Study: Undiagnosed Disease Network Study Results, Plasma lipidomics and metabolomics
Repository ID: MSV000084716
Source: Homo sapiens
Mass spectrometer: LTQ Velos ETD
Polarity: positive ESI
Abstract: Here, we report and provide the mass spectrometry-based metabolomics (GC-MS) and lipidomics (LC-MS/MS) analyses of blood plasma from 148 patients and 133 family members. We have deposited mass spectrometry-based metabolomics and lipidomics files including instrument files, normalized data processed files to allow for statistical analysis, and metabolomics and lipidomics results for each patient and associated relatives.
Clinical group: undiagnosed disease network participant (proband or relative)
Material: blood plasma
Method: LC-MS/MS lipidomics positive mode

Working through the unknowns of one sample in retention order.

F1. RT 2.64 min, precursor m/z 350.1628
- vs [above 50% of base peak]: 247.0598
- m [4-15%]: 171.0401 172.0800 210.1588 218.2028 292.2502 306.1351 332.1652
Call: Ion formula C18H25ClN3O2+; adduct and structure open. This scan alone may not settle the call. Some main peaks are unassigned, so the spectrum may be mixed.

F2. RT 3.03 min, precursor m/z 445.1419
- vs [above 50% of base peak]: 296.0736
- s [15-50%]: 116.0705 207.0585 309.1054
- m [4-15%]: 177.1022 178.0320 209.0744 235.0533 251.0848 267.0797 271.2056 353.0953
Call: Low-mass fragments fit 116.0705 C5H10NO2+. Tentative formulas, best first: C22H25N2O6S+ (score 0.37, explains 94%). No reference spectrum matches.

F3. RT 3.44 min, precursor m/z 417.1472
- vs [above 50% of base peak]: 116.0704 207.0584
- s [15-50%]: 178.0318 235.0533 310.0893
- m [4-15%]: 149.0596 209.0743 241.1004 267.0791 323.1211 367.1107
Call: Ion formula probably C21H25N2O5S+. Another ion of the same compound would help confirm this. (p = 0.61).
Assigned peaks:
116.0704: C5H10NO2+
149.0596: C9H9O2+
178.0318: C9H8NOS+
207.0584: C10H11N2OS+
209.0743: C10H13N2OS+
310.0893: C18H16NO2S+
323.1211: C19H19N2OS+
367.1107: C20H19N2O3S+

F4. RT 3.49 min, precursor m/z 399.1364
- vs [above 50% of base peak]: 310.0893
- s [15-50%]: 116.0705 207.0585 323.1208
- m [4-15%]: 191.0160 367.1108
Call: C21H23N2O4S+; most likely C21H22N2O4S as [M+H]+. No structure assigned. (p = 0.70).
Assigned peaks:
116.0705: C5H10NO2+
191.0160: C10H7O2S+
207.0585: C10H11N2OS+
310.0893: C18H16NO2S+
323.1208: C19H19N2OS+
367.1108: C20H19N2O3S+

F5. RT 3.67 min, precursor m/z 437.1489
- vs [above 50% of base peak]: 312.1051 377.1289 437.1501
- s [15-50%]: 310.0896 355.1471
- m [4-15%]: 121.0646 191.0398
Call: Tentatively Diltiazem, COc1ccc(C2Sc3ccccc3N(CCN(C)C)C(=O)C2OC(C)=O)cc1 (C22H26N2O4S, [M+Na]+). (p = 0.62).
Assigned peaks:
121.0646: C8H9O+
191.0398: C10H9NOS+•
310.0896: C18H16NO2S+
312.1051: C18H18NO2S+
355.1471: C20H23N2O2S+
377.1289: C20H22N2NaO2S+
437.1501: C22H26N2NaO4S+ precursor
Structure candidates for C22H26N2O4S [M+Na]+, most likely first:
0.62 Diltiazem, COc1ccc(C2Sc3ccccc3N(CCN(C)C)C(=O)C2OC(C)=O)cc1
0.03 CNCCCN1C(=O)C(OC(C)=O)C(c2ccc(OC)cc2)Sc2ccccc21 (in silico)
0.35 something else
